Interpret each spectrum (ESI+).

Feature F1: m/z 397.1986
Trace (below 10%):
109.1018 [C8H13+] 119.0848 123.0819 [C8H11O+] 133.1026 [C10H13+] 135.1148 137.1317 147.1167 [C11H15+] 163.1505 173.1329 [C13H17+] 183.0608 199.1458 209.0781 223.0976 [C12H15O4+] 316.2715 325.1599 333.1901
Minor (10-30%):
145.1018 [C11H13+]
Dominant (above 70% of base peak):
397.2008 [C22H30NaO5+ precursor]
Ion formula probably C22H30NaO5+. Confidence 0.76. Retention 6.4 min.

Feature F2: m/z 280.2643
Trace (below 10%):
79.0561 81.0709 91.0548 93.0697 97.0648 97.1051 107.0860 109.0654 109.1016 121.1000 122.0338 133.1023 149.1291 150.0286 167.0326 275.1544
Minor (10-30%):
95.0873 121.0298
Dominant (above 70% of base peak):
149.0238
Ion formula probably C18H34NO+. The call may need more than this one scan. Some main peaks are unassigned, so the spectrum may be mixed. Retention 6.9 min.

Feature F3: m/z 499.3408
Trace (below 10%):
119.0838 123.0414 [C5H8NaO2+] 137.0626 147.1181 [C11H15+] 161.1335 [C12H17+] 179.0699 [C8H12NaO3+] 187.1527 193.0861 195.1018 [C11H15O3+] 197.0774 205.1277 209.0760 211.0903 237.1086 247.1670 [C14H24NaO2+] 249.1540 279.1226 289.1885 291.1569 295.1541 307.1573 [C17H23O5+] 309.1728 [C17H25O5+] 313.2751 [C19H37O3+] 400.3327 440.3247 441.3278 459.2486 471.2590 496.3459 497.2484 497.3483
Minor (10-30%):
439.3183 [C27H44NaO3+]
Dominant (above 70% of base peak):
499.3397 [C29H48NaO5+ precursor]
Ion formula probably C29H48NaO5+. Confidence 0.56. Retention 6.6 min.
Structure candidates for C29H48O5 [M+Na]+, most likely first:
- CC(=O)OC1CCC(C)(C2CCC3(C)C(C(C)CCCC(C)C)CCC3C2CC(=O)O)C(=O)C1, p=12%
- none of these, p=88%

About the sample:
Organism or sample type: Diceros bicornis
Acquired on: maXis
Preparation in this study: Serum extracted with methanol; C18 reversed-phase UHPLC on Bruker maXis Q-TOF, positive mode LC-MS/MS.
Extract: methanol
Material: serum
Project: SD Zoo - Rhino serum - 2020
